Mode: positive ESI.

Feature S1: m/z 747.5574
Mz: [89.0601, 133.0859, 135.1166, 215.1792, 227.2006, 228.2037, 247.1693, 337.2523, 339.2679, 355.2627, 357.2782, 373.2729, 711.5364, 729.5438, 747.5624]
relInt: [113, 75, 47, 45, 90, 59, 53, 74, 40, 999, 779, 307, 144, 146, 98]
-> Low-mass fragments fit 133.0859 C6H13O3+, 89.0601 C4H9O2+. Observed at 455 s.

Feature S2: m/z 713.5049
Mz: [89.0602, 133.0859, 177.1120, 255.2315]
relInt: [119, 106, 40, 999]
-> Low-mass fragments fit 133.0859 C6H13O3+, 89.0602 C4H9O2+. Observed at 456 s.

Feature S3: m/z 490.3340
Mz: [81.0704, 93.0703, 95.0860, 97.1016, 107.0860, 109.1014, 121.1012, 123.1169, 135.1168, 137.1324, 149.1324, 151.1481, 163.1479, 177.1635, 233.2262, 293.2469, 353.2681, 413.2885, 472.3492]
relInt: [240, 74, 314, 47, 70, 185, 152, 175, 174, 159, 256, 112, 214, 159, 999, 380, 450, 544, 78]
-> Low-mass fragments fit 163.1479 C12H19+, 151.1481 C11H19+, 149.1324 C11H17+, 137.1324 C10H17+, 135.1168 C10H15+, 123.1169 C9H15+, 121.1012 C9H13+, 109.1014 C8H13+, 107.0860 C8H11+, 95.0860 C7H11+, 93.0703 C7H9+, 81.0704 C6H9+. Observed at 456 s.

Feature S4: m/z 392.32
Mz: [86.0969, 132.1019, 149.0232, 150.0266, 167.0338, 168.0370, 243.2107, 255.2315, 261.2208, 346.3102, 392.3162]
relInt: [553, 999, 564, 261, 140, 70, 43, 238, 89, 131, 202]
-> Low-mass fragments fit 132.1019 C6H14NO2+, 86.0969 C5H12N+. Often a marker: 86.0969 (leucine or isoleucine immonium); isomers are possible. Observed at 457 s.

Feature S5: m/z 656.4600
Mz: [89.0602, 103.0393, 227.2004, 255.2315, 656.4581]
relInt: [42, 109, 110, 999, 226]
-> Low-mass fragments fit 103.0393 C4H7O3+. Observed at 457 s.

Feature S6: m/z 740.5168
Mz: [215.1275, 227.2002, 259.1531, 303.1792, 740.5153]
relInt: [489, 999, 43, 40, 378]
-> Unknown. Observed at 460 s.

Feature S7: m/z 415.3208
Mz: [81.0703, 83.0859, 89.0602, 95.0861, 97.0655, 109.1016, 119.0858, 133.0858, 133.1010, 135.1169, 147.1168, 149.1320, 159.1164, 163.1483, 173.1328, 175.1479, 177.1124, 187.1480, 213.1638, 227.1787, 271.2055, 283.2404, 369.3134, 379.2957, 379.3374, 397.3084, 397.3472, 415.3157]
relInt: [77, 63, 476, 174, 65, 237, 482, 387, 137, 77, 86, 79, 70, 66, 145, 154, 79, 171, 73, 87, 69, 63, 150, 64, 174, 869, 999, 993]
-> Low-mass fragments fit 173.1328 C13H17+, 163.1483 C12H19+, 159.1164 C12H15+, 149.1320 C11H17+, 147.1168 C11H15+, 135.1169 C10H15+, 133.1010 C10H13+, 133.0858 C6H13O3+, 119.0858 C9H11+, 109.1016 C8H13+, 95.0861 C7H11+, 89.0602 C4H9O2+, 83.0859 C6H11+, 81.0703 C6H9+. Often a marker: 133.0858 (polyethylene glycol unit), 89.0602 (polyethylene glycol unit); isomers are possible. Observed at 461 s.

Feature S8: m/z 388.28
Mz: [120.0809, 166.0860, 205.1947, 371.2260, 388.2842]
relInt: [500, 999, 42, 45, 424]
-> Low-mass fragments fit 120.0809 C8H10N+. Often a marker: 120.0809 (phenylalanine immonium); isomers are possible. Observed at 462 s.

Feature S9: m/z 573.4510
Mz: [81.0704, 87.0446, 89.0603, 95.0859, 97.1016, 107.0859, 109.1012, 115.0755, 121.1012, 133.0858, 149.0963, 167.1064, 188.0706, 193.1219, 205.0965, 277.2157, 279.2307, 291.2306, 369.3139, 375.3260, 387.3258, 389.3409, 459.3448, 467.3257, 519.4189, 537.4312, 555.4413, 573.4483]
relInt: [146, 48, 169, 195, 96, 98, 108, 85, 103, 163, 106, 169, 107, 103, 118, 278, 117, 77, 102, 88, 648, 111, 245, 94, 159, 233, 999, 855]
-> Low-mass fragments fit 149.0963 C10H13O+, 133.0858 C6H13O3+, 121.1012 C9H13+, 115.0755 C6H11O2+, 109.1012 C8H13+, 107.0859 C8H11+, 97.1016 C7H13+, 95.0859 C7H11+, 89.0603 C4H9O2+, 81.0704 C6H9+. Often a marker: 133.0858 (polyethylene glycol unit), 89.0603 (polyethylene glycol unit); isomers are possible. Observed at 466 s.

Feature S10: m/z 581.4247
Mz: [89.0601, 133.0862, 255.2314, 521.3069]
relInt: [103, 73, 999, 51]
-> Low-mass fragments fit 133.0862 C6H13O3+, 89.0601 C4H9O2+. Observed at 466 s.

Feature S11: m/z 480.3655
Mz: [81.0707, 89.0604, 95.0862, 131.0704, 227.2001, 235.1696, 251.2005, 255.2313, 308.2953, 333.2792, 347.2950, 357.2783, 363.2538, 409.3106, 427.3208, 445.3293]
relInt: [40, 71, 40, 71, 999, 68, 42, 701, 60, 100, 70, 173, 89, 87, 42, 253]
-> Low-mass fragments fit 131.0704 C6H11O3+. Observed at 468 s.

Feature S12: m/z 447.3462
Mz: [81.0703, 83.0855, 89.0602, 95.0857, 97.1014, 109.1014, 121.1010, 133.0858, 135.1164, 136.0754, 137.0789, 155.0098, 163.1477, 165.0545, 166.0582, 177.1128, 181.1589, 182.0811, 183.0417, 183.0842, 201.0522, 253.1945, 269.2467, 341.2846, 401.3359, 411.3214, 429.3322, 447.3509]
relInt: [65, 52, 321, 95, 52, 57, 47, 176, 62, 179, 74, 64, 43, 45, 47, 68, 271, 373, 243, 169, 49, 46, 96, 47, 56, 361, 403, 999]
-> Low-mass fragments fit 163.1477 C12H19+, 136.0754 C8H10NO+, 135.1164 C10H15+, 133.0858 C6H13O3+, 121.1010 C9H13+, 109.1014 C8H13+, 97.1014 C7H13+, 95.0857 C7H11+, 89.0602 C4H9O2+, 83.0855 C6H11+, 81.0703 C6H9+. Often a marker: 136.0754 (tyrosine immonium), 133.0858 (polyethylene glycol unit), 89.0602 (polyethylene glycol unit); isomers are possible. Observed at 471 s.

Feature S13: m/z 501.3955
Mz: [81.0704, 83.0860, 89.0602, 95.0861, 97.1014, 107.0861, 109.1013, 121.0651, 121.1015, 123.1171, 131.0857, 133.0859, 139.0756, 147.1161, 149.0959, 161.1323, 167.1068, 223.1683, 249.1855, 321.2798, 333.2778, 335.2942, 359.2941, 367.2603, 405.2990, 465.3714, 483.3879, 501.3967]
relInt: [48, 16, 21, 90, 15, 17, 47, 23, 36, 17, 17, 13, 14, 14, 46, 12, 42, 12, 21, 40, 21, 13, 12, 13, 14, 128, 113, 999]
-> Low-mass fragments fit 161.1323 C12H17+, 149.0959 C10H13O+, 139.0756 C8H11O2+, 133.0859 C6H13O3+, 131.0857 C10H11+, 123.1171 C9H15+, 121.1015 C9H13+, 121.0651 C8H9O+, 109.1013 C8H13+, 107.0861 C8H11+, 97.1014 C7H13+, 95.0861 C7H11+, 89.0602 C4H9O2+, 83.0860 C6H11+, 81.0704 C6H9+. Often a marker: 89.0602 (polyethylene glycol unit); isomers are possible. Observed at 472 s.

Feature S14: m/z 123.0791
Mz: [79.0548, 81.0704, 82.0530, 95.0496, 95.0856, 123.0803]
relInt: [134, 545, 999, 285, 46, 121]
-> Low-mass fragments fit 95.0496 C6H7O+, 81.0704 C6H9+, 79.0548 C6H7+. Observed at 473 s.

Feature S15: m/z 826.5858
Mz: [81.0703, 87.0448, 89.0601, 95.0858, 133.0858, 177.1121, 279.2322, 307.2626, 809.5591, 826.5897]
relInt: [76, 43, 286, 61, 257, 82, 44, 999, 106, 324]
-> Low-mass fragments fit 133.0858 C6H13O3+, 95.0858 C7H11+, 89.0601 C4H9O2+, 81.0703 C6H9+. Often a marker: 133.0858 (polyethylene glycol unit), 89.0601 (polyethylene glycol unit); isomers are possible. Observed at 473 s.

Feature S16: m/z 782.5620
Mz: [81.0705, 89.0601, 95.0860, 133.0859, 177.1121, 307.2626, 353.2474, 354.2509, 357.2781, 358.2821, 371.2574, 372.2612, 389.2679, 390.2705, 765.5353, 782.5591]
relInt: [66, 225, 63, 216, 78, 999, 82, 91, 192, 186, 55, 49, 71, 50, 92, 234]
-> Low-mass fragments fit 133.0859 C6H13O3+, 95.0860 C7H11+, 89.0601 C4H9O2+, 81.0705 C6H9+. Often a marker: 133.0859 (polyethylene glycol unit), 89.0601 (polyethylene glycol unit); isomers are possible. Observed at 473 s.

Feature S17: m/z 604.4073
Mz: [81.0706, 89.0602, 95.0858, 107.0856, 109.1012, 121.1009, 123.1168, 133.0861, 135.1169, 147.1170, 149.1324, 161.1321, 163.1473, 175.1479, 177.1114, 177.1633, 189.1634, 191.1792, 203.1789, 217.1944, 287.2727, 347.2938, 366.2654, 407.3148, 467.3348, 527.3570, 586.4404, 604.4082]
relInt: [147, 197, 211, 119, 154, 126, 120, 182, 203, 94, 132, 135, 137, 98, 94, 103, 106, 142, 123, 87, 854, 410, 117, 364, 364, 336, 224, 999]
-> Low-mass fragments fit 161.1321 C12H17+, 149.1324 C11H17+, 147.1170 C11H15+, 135.1169 C10H15+, 133.0861 C6H13O3+, 123.1168 C9H15+, 121.1009 C9H13+, 109.1012 C8H13+, 107.0856 C8H11+, 95.0858 C7H11+, 89.0602 C4H9O2+. Often a marker: 133.0861 (polyethylene glycol unit), 89.0602 (polyethylene glycol unit); isomers are possible. Observed at 473 s.

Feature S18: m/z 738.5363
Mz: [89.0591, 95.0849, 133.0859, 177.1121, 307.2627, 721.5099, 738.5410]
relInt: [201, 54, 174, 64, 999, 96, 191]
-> Low-mass fragments fit 133.0859 C6H13O3+, 95.0849 C7H11+. Often a marker: 133.0859 (polyethylene glycol unit); isomers are possible. Observed at 475 s.

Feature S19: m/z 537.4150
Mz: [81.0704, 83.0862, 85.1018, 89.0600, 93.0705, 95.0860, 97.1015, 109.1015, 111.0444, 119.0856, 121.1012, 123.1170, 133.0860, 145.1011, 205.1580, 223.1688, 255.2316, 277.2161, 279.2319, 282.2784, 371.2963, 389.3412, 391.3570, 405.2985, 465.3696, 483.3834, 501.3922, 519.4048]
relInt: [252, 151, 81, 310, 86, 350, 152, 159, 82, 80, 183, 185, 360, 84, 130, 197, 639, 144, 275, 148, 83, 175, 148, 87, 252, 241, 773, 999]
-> Low-mass fragments fit 145.1011 C11H13+, 133.0860 C6H13O3+, 123.1170 C9H15+, 121.1012 C9H13+, 119.0856 C9H11+, 111.0444 C6H7O2+, 109.1015 C8H13+, 97.1015 C7H13+, 95.0860 C7H11+, 93.0705 C7H9+, 89.0600 C4H9O2+, 85.1018 C6H13+, 83.0862 C6H11+, 81.0704 C6H9+. Often a marker: 133.0860 (polyethylene glycol unit), 89.0600 (polyethylene glycol unit); isomers are possible. Observed at 476 s.

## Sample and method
Organism: Homo sapiens
Acquired on: Q Exactive
Method: Q Exactive
Material: feces
Project: AMG SeedGrant
